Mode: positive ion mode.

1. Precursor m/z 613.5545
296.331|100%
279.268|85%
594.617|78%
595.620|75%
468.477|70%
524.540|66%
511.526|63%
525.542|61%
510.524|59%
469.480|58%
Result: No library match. No confident formula. It comes off at 3610 s.

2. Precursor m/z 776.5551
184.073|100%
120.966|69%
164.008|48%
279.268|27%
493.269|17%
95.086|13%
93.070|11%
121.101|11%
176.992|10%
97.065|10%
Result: Best ion formula, uncertain: C43H80NNaO7P+. Confidence 0.54. It comes off at 3614 s.

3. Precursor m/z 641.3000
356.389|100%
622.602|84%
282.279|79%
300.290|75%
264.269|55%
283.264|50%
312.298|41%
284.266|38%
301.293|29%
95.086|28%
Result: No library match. No confident formula. Fragments with one fitting formula: 95.086 C7H11+. It comes off at 3656 s.

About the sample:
Source: Homo sapiens
Mass spectrometer: LTQ Orbitrap Velos
Method: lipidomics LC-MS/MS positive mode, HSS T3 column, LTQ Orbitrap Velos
Time: 36 h
Material: primary human airway epithelial cells
Treatment: mock infection
Study: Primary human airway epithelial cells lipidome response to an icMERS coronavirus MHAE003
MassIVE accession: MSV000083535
